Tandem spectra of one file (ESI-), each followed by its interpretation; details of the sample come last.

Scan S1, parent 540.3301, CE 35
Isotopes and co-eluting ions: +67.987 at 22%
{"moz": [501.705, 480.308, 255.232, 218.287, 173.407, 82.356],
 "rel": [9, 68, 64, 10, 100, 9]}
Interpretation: Ion formula C25H51NO9P-; adduct and structure open. RT = 148 s.
Peaks: 255.232 C16H31O2-; 480.308 C23H47NO7P- loss of C2H4O2

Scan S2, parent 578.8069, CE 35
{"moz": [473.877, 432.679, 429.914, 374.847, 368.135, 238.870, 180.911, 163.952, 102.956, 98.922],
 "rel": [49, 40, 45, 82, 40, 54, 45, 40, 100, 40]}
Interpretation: Reads as inorganic or metal-containing ion. The spectrum may be mixed. RT = 79 s

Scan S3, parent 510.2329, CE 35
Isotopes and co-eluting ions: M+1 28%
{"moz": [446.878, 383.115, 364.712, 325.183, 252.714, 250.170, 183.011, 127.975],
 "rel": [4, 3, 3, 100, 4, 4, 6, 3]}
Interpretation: Formula candidates: C29H36NO5S- 0.12. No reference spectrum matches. RT = 116 s

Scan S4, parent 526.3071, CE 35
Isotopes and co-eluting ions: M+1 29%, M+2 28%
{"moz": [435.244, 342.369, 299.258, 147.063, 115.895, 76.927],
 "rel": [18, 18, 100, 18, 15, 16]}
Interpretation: Tentatively the lipid LPS 18:0 (C24H48NO9P, [M-H]-). The selected precursor is its M+2 isotope peak. RT = 132 s

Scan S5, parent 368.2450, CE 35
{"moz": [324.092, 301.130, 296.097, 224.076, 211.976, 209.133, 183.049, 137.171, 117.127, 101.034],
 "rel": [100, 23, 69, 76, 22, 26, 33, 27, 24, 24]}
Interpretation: No formula scored well. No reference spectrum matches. The spectrum may be mixed. RT = 7 s

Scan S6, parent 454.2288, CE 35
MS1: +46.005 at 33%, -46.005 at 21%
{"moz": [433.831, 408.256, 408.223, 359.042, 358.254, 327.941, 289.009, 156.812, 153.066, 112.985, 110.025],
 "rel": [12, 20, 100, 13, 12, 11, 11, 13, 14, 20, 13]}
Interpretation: Neutral losses: CH2O2 to 408.223. No formula scored well. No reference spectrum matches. RT = 105 s

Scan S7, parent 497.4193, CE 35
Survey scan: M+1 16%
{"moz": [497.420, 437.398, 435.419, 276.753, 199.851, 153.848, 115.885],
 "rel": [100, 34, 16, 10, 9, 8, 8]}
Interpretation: Ion formula probably C30H57O5-. RT = 144 s.
Peaks: 435.419 C29H55O2- loss of CH2O3; 437.398 C28H53O3- loss of C2H4O2; 497.420 precursor

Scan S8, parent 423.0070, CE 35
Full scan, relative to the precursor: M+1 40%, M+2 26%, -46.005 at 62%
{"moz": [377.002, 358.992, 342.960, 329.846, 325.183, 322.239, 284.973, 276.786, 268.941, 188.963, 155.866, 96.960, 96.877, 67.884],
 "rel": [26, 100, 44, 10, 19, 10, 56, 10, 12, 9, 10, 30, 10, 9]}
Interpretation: Reads as inorganic or metal-containing ion. RT = 115 s

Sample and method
Organism or sample type: Homo sapiens
MS platform: Obitrap ID-X Tribrid
Run details: method: HILIC, negative ESI, metabolomics; clinical group: deceased body donor; time: 834 days post-mortem; material: tibial bone; decomposition stage: Skeletonised
Project: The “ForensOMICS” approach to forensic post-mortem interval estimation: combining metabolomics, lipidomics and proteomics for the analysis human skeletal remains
